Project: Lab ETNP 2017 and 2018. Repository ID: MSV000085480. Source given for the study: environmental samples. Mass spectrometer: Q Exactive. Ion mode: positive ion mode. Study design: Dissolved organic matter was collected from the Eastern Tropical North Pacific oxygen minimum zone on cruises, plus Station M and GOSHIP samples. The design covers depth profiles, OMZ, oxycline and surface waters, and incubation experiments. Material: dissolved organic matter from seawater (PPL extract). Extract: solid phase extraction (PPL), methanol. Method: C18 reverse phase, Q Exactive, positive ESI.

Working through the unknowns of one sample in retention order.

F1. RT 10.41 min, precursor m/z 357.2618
**main peaks (above 20% of base peak)** 357.262 [C18H38NaO5+ precursor]
**other peaks (below 20%)** 109.101 [C8H13+],95.086 [C7H11+],189.112 [C9H17O4+ loss of C9H21NaO],125.096 [C8H13O+],81.070 [C6H9+],321.259,155.107 [C9H15O2+],97.101 [C7H13+],121.101 [C9H13+],135.117 [C10H15+],93.070 [C7H9+],99.081 [C6H11O+],137.097 [C9H13O+],83.086 [C6H11+],227.128,119.086 [C9H11+],107.086 [C8H11+]
Result: C18H38NaO5+; most likely C18H38O5 as [M+Na]+. No structure assigned. Likely class: Organooxygen compounds. This ion alone may not settle the call. (p = 0.85)

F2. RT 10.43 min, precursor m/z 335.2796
**main peaks (above 20% of base peak)** 264.241,95.086 [C7H11+],281.267,246.231,81.070 [C6H9+],109.101 [C8H13+],317.212,121.101 [C9H13+],184.942,89.060,133.101 [C10H13+],107.086 [C8H11+],119.086 [C9H11+],299.201,97.101 [C7H13+],83.086 [C6H11+],93.070 [C7H9+],123.081 [C8H11O+]
Result: C18H39O5+; most likely C18H38O5 as [M+H]+. No structure assigned. Likely class: Organooxygen compounds. A better scan would help confirm this. (p = 0.90).
Candidates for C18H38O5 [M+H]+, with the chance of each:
- 26% 2-[2-[2-(2-decoxyethoxy)ethoxy]ethoxy]ethanol, CCCCCCCCCCOCCOCCOCCOCCO
- 74% other

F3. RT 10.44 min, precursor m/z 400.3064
**main peaks (above 20% of base peak)** 271.154 [C14H23O5+ loss of C8H19N],121.065 [C8H9O+],89.060,165.091 [C10H13O2+],133.086
**other peaks (below 20%)** 199.073,209.117 [C12H17O3+ loss of C10H25NO2],200.077,383.280 [C22H39O5+ loss of NH3],300.166,101.096 [C6H13O+],93.070 [C7H9+],83.086 [C6H11+],233.191,147.081 [C10H11O+],177.113,98.984,277.217
Result: Tentatively Triton X-45(n=4), CC(C)(C)CC(C)(C)c1ccc(OCCOCCOCCOCCO)cc1 or a related isomer (C22H38O5, [M+NH4]+). (p = 0.51).
Candidates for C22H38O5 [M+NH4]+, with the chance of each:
- 35% Triton X-45(n=4), CC(C)(C)CC(C)(C)c1ccc(OCCOCCOCCOCCO)cc1
- 65% other

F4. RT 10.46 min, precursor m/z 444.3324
**main peaks (above 20% of base peak)** 315.181 [C16H27O6+ (*c1ccc(OCCOCCOCCOCCOCCO)cc1)],121.065 [C8H9O+],89.060,133.086,165.091 [C10H13O2+],427.306 [C24H43O6+ loss of NH3],209.118 [C12H17O3+]
**other peaks (below 20%)** 277.217,233.190 [C16H25O+ (*CCOc1ccc(C(C)(C)CC(C)(C)C)cc1)],147.081 [C10H11O+],199.073,177.113,299.162,93.070 [C7H9+],325.330,227.127 [C12H19O4+],399.251,271.153
Result: [M+NH4]+ of C24H42O6, probably CC(C)(C)CC(C)(C)c1ccc(OCCOCCOCCOCCOCCO)cc1. Likely class: Benzene and substituted derivatives. (p = 0.76).
Candidates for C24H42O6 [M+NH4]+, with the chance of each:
- 76% CC(C)(C)CC(C)(C)c1ccc(OCCOCCOCCOCCOCCO)cc1
- 24% other

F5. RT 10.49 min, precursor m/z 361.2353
**main peaks (above 20% of base peak)** 361.236 [C20H34NaO4+ precursor]
**other peaks (below 20%)** 282.280,163.076 [C10H11O2+ loss of C10H23NaO2],164.079,105.034 [C7H5O+],320.257,106.037,95.086 [C7H11+],109.101 [C8H13+],121.101 [C9H13+],173.117 [C9H17O3+ loss of C11H17NaO],81.070 [C6H9+],107.086 [C8H11+],105.070 [C8H9+],145.101 [C11H13+],133.101 [C10H13+],131.086 [C10H11+],329.212
Result: Ion formula probably C20H34NaO4+. A better scan would help confirm this. (p = 0.72)

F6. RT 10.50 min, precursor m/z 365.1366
**main peaks (above 20% of base peak)** 365.136 [C20H22NaO5+ precursor],143.107 [C8H15O2+],144.110
**other peaks (below 20%)** 212.973,243.099 [C13H16NaO3+ loss of C7H6O2],95.086 [C7H11+],81.070 [C6H9+],105.070 [C8H9+],121.101 [C9H13+],119.086 [C9H11+],107.086,157.102,145.101,329.209,159.118,123.081,109.101,101.060
Result: C20H22NaO5+; most likely C20H22O5 as [M+Na]+. No structure assigned. (p = 0.89)

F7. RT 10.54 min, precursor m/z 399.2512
**main peaks (above 20% of base peak)** 199.073 [C6H16O5P+],101.096 [C6H13O+ (*CCOCCCC)],299.163 [C12H28O6P+ (*OP(=O)(OCCOCCCC)OCCOCCCC)],83.086 [C6H11+],358.150,277.217
**other peaks (below 20%)** 98.984 [H4O4P+],95.086 [C7H11+],81.070 [C6H9+],107.086 [C8H11+],143.011 [C2H8O5P+],121.102 [C9H13+],313.194 [C17H30O3P+ loss of CH10O4],109.101 [C8H13+],105.070 [C8H9+],165.128 [C11H17O+],133.102 [C10H13+],93.070 [C7H9+]
Result: [M+H]+ of C18H39O7P, probably Tri(butoxyethyl)phosphate, CCCCOCCOP(=O)(OCCOCCCC)OCCOCCCC. Likely class: Organic phosphoric acids and derivatives. (p = 0.85).
Candidates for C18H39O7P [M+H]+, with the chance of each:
- 85% Tri(butoxyethyl)phosphate, CCCCOCCOP(=O)(OCCOCCCC)OCCOCCCC
- 15% other

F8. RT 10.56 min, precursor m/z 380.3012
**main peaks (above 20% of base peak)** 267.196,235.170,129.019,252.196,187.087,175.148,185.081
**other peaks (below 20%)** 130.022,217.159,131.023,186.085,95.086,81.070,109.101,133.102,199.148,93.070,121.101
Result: Low-mass fragments fit 133.102 C10H13+, 129.019 C5H5O4+, 121.101 C9H13+, 109.101 C8H13+, 95.086 C7H11+, 93.070 C7H9+, 81.070 C6H9+.

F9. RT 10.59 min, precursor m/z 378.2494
**main peaks (above 20% of base peak)** 127.076 [C7H11O2+],297.207 [C17H29O4+ loss of CH7NO3],113.060 [C6H9O2+],153.128 [C10H17O+],265.180 [C16H25O3+ loss of C2H11NO4],129.018 [C5H5O4+],185.081 [C9H13O4+ loss of C9H23NO3],135.117 [C10H15+],95.049 [C6H7O+],145.086 [C7H13O3+],185.154 [C11H21O2+ loss of C7H15NO5],161.081 [C7H13O4+]
**other peaks (below 20%)** 111.044 [C6H7O2+],143.070 [C7H11O3+],131.070 [C6H11O3+],115.076 [C6H11O2+],85.065 [C5H9O+],95.086 [C7H11+]
Result: C18H36NO7+; most likely C18H32O7 as [M+NH4]+. No structure assigned. (p = 0.80)

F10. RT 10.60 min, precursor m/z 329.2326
**main peaks (above 20% of base peak)** 111.044 [C6H7O2+],115.076 [C6H11O2+],161.081 [C7H13O4+ loss of C11H20O],129.055 [C6H9O3+],127.076 [C7H11O2+],143.070 [C7H11O3+ loss of C11H22O2],81.070 [C6H9+],95.086 [C7H11+],113.060 [C6H9O2+],135.117 [C10H15+ loss of C8H18O5],153.128 [C10H17O+ loss of C8H16O4],97.065 [C6H9O+],95.049 [C6H7O+],297.208
**other peaks (below 20%)** 265.180 [C16H25O3+ loss of C2H8O2],83.049 [C5H7O+],109.101 [C8H13+],85.065 [C5H9O+]
Result: C18H33O5+; most likely C18H32O5 as [M+H]+. No structure assigned. (p = 0.84)

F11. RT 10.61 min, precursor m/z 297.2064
**main peaks (above 20% of base peak)** 113.060 [C6H9O2+ loss of C11H20O2],265.123,95.086 [C7H11+],265.181 [C16H25O3+ loss of CH4O],81.070 [C6H9+],135.117 [C10H15+ loss of C7H14O4],279.232,109.101 [C8H13+ loss of C9H16O4],297.210,93.070 [C7H9+],107.086 [C8H11+ loss of C9H18O4],121.101 [C9H13+ loss of C8H16O4],97.065 [C6H9O+],127.076 [C7H11O2+ loss of C10H18O2],123.117 [C9H15+ loss of C8H14O4],247.170 [C16H23O2+ loss of CH6O2],201.164 [C15H21+ loss of C2H8O4],119.086 [C9H11+ loss of C8H18O4]
Result: Ion formula probably C17H29O4+. (p = 0.52)

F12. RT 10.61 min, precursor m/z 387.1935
**main peaks (above 20% of base peak)** 331.131,111.044 [C6H7O2+],115.076 [C6H11O2+],161.081 [C7H13O4+],175.016,129.055 [C6H9O3+],83.050 [C5H7O+],143.071 [C7H11O3+],133.065 [C9H9O+],101.060 [C5H9O2+]
**other peaks (below 20%)** 111.081 [C7H11O+],95.086 [C7H11+],109.101 [C8H13+],97.065 [C6H9O+],275.069,369.245,81.070 [C6H9+],189.112 [C9H17O4+ loss of C12H10N2O]
Result: Ion formula probably C21H27N2O5+. A better scan would help confirm this. (p = 0.62)

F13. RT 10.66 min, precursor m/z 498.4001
**main peaks (above 20% of base peak)** 89.060 [C4H9O2+],133.086 [C6H13O3+],85.101 [C6H13+]
**other peaks (below 20%)** 177.112 [C8H17O4+],481.374 [C25H53O8+ loss of NH3],327.202 [C14H31O8+ loss of C11H25N],243.232 [C15H31O2+],117.091 [C6H13O2+],287.259,99.117,97.101,87.044,155.180,107.070,221.139,239.149,283.176,199.206
Result: Tentatively CCCCCCCCCCCOCCOCCOCCOCCOCCOCCOCCO or a related isomer (C25H52O8, [M+NH4]+). Likely class: Organooxygen compounds. (p = 0.56).
Candidates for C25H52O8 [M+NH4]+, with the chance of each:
- 56% CCCCCCCCCCCOCCOCCOCCOCCOCCOCCOCCO
- 44% other

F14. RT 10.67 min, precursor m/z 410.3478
**main peaks (above 20% of base peak)** 89.060,133.086,393.322 [C21H45O6+ loss of NH3],85.101 [C6H13+]
**other peaks (below 20%)** 239.149 [C10H23O6+ loss of C11H25N],177.112,243.232,151.097 [C6H15O4+],195.123,97.101,99.117,107.070,155.180,117.091
Result: Tentatively 2-[2-[2-[2-(2-undecoxyethoxy)ethoxy]ethoxy]ethoxy]ethanol, CCCCCCCCCCCOCCOCCOCCOCCOCCO or a related isomer (C21H44O6, [M+NH4]+). Likely class: Organooxygen compounds. (p = 0.66).
Candidates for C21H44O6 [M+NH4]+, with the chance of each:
- 66% 2-[2-[2-[2-(2-undecoxyethoxy)ethoxy]ethoxy]ethoxy]ethanol, CCCCCCCCCCCOCCOCCOCCOCCOCCO
- 5% CC(C)CCCCCCCCOCCOCCOCCOCCOCCO
- 29% other

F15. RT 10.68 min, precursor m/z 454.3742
**main peaks (above 20% of base peak)** 89.060 [C4H9O2+],133.086 [C6H13O3+]
**other peaks (below 20%)** 85.101 [C6H13+],437.348 [C23H49O7+ loss of NH3],283.176 [C12H27O7+ loss of C11H25N],177.112 [C8H17O4+],243.232 [C15H31O2+],99.117,97.101,155.180,287.260,107.071,117.091,195.123,239.149,83.086
Result: Tentatively CCCCCCCCCCCOCCOCCOCCOCCOCCOCCO or a related isomer (C23H48O7, [M+NH4]+). Likely class: Organooxygen compounds. (p = 0.66).
Candidates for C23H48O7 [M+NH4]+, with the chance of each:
- 66% CCCCCCCCCCCOCCOCCOCCOCCOCCOCCO
- 34% other
